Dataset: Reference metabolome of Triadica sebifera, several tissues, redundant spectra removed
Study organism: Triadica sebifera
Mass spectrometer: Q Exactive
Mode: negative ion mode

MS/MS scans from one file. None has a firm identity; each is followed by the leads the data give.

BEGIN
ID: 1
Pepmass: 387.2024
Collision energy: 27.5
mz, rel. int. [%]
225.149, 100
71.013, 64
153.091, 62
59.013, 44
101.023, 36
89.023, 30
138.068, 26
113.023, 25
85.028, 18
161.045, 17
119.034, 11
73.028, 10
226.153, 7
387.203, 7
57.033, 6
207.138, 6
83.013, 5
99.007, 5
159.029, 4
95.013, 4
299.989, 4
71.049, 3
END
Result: Losses from the precursor: C6H10O5 to 225.149. By mass alone: 138.068 C6H8N3O-. No confident formula. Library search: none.

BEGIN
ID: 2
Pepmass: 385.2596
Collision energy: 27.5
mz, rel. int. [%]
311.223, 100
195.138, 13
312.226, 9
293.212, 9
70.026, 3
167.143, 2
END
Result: Formula candidates: C21H37O6- 0.81. Assuming C21H37O6-: fragments: 311.223 C18H31O4-, 293.212 C18H29O3-, 195.138 C12H19O2-. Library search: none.

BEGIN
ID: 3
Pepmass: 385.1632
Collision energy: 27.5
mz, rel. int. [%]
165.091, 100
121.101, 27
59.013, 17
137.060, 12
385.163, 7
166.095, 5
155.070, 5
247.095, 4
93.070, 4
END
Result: No confident formula. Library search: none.

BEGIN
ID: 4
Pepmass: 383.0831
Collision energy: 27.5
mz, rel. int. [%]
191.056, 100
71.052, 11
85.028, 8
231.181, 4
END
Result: Ion formula probably C13H19O13-.
Peak assignments: 191.056 C7H11O6- (loss of C6H8O7)

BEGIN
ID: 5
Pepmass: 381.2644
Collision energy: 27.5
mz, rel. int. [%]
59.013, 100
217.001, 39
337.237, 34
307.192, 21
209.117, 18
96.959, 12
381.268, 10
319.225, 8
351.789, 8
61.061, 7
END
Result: Likely formula C22H38O5 ([M-H]-, ion C22H37O5-).

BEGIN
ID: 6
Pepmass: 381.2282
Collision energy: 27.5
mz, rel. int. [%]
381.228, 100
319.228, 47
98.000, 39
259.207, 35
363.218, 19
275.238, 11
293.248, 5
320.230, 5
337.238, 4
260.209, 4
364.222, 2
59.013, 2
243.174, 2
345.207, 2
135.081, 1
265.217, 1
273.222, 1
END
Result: Likely formula C21H34O6 ([M-H]-, ion C21H33O6-).
Peak assignments: 381.228 C21H33O6- (precursor); 363.218 C21H31O5- (loss of H2O); 319.228 C20H31O3- (loss of CH2O3); 293.248 C19H33O2- (loss of C2O4); 275.238 C19H31O- (loss of C2H2O5); 259.207 C18H27O- (loss of C3H6O5)

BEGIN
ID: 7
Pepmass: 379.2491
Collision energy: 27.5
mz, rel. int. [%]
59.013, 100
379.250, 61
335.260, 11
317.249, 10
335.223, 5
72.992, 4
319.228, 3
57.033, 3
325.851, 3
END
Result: Likely formula C22H36O5 ([M-H]-, ion C22H35O5-).

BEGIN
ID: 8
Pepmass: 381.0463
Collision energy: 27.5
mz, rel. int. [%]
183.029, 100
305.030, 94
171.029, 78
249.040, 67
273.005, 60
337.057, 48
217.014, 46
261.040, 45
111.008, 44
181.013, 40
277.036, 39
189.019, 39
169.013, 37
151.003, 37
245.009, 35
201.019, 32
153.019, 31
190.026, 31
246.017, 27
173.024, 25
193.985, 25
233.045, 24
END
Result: Likely formula C16H14O11 ([M-H]-, ion C16H13O11-).
Peak assignments: 337.057 C15H13O9- (loss of CO2); 305.030 C14H9O8- (loss of C2H4O3); 277.036 C13H9O7- (loss of C3H4O4); 261.040 C13H9O6- (loss of C3H4O5); 249.040 C12H9O6- (loss of C4H4O5); 233.045 C12H9O5- (loss of C4H4O6); 190.026 C10H6O4-•; 153.019 C7H5O4-

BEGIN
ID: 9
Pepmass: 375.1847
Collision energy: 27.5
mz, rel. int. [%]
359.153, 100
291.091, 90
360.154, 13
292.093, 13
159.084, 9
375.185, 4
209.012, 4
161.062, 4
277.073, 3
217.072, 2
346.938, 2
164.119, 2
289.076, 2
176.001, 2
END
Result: Formula candidates: C20H28N2O3P- 0.12. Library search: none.

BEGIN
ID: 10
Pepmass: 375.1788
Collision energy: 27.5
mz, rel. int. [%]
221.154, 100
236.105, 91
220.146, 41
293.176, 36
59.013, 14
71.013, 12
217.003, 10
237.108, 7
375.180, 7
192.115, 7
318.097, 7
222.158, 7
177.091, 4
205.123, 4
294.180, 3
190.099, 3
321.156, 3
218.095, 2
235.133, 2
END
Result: No confident formula. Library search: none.

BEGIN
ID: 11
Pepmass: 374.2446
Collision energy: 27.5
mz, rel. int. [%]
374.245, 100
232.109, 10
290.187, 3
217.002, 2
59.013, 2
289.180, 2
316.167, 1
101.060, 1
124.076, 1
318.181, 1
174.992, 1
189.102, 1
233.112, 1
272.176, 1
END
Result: Likely formula C21H33N3O3 ([M-H]-, ion C21H32N3O3-). Class: Benzene and substituted derivatives.
Peak assignments: 374.245 C21H32N3O3- (precursor); 316.167 C17H22N3O3- (loss of C4H10); 290.187 C16H24N3O2- (loss of C5H8O); 289.180 C16H23N3O2-•; 232.109 C12H14N3O2- (loss of C9H18O)
Chance of each structure for C21H33N3O3 [M-H]-: CC(C)(C)C(=O)Nc1cc(NC(=O)C(C)(C)C)cc(NC(=O)C(C)(C)C)c1: 47%; CC(C)(C)C(=O)Nc1ccc(NC(=O)C(C)(C)C)c(NC(=O)C(C)(C)C)c1: 4%; N-[3,5-bis(2-methylbutanoylamino)phenyl]-2-methylbutanamide, CCC(C)C(=O)Nc1cc(NC(=O)C(C)CC)cc(NC(=O)C(C)CC)c1: 4%; none of these: 45%

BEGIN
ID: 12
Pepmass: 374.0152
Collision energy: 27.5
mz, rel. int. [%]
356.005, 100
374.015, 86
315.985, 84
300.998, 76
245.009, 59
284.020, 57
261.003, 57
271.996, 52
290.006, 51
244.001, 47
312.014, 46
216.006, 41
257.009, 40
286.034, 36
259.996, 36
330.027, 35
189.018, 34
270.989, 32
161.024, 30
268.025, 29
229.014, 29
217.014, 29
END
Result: Losses from the precursor: H2O to 356.005, CO2 to 330.027. No confident formula. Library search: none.

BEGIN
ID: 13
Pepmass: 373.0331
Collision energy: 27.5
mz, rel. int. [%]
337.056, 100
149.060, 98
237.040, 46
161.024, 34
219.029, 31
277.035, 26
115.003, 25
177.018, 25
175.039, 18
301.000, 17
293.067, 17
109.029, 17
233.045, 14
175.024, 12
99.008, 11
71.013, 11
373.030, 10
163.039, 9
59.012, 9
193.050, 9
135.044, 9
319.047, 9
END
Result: Losses from the precursor: HCl to 337.056, HPO3 to 293.067. No confident formula. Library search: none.

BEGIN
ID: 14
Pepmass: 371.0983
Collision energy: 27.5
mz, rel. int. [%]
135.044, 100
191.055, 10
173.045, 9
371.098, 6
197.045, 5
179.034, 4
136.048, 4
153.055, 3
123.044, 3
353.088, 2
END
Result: Ion formula probably C16H19O10-. This spectrum alone may not be enough to confirm it.

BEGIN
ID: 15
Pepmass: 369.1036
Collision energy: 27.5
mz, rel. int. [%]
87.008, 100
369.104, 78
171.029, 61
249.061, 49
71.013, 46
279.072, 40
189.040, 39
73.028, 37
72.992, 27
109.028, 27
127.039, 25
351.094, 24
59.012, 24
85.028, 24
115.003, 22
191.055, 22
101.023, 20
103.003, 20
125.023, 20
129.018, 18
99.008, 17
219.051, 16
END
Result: Likely formula C13H22O12 ([M-H]-, ion C13H21O12-).

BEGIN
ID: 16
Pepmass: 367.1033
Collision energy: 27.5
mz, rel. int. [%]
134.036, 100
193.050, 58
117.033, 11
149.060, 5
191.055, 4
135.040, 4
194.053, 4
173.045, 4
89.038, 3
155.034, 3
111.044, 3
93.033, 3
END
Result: Ion formula probably C17H19O9-. This spectrum alone may not be enough to confirm it.

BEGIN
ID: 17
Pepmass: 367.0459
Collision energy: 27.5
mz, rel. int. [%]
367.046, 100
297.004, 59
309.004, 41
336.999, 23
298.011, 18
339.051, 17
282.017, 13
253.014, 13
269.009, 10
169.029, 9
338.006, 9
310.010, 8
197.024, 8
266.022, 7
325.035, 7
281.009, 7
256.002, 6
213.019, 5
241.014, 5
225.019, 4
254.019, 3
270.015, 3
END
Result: Ion formula probably C19H11O8-.
Peak assignments: 367.046 C19H11O8- (precursor); 339.051 C18H11O7- (loss of CO); 325.035 C17H9O7- (loss of C2H2O)
Chance of each structure for C19H12O8 [M-H]-: CC(=O)Oc1cc2c(cc1OC(C)=O)C(=O)c1cc3c(cc1C2=O)OCO3: 9%; COc1cc2oc(=O)c3c4cc5c(cc4oc3c2cc1OC(C)=O)OCO5: 6%; none of these: 85%

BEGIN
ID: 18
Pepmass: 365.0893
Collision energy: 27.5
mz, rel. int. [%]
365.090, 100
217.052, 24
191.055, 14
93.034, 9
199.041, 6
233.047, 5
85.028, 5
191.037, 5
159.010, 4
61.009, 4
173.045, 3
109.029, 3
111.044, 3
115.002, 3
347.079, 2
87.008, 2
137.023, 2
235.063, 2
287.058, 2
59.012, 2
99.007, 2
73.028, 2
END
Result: Likely metal adduct ion.

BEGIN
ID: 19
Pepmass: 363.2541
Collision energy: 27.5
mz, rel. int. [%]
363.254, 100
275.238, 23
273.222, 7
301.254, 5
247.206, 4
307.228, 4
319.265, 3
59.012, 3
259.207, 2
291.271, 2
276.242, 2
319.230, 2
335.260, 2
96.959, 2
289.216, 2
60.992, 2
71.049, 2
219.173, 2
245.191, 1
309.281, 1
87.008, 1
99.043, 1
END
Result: Likely formula C22H36O4 ([M-H]-, ion C22H35O4-).
Peak assignments: 363.254 C22H35O4- (precursor); 335.260 C21H35O3- (loss of CO); 319.265 C21H35O2- (loss of CO2); 307.228 C19H31O3- (loss of C3H4O); 301.254 C21H33O- (loss of CH2O3); 275.238 C19H31O- (loss of C3H4O3); 273.222 C19H29O- (loss of C3H6O3); 259.207 C18H27O- (loss of C4H8O3); 247.206 C17H27O- (loss of C5H8O3); 245.191 C17H25O- (loss of C5H10O3)

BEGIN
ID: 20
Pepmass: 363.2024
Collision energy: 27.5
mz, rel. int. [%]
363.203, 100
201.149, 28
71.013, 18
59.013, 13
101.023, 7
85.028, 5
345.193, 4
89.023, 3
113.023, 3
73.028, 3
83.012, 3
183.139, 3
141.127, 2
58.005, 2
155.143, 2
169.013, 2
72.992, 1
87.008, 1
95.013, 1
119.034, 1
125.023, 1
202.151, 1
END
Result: Ion formula probably C17H31O8-. This spectrum alone may not be enough to confirm it.

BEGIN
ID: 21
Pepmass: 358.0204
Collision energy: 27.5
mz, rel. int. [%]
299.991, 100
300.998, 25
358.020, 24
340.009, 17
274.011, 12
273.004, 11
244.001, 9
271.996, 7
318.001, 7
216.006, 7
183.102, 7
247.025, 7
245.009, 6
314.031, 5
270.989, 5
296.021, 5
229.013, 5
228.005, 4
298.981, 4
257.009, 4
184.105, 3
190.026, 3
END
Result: Likely metal adduct ion.

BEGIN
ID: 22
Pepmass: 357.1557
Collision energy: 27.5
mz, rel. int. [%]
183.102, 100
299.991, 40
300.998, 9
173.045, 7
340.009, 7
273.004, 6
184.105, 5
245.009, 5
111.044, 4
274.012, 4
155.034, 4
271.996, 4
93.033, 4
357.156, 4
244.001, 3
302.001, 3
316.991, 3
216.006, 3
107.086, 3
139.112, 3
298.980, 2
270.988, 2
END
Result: Ion formula probably C17H25O8-.
Peak assignments: 357.156 C17H25O8- (precursor); 183.102 C10H15O3- (loss of C7H10O5); 173.045 C7H9O5- (loss of C10H16O3)
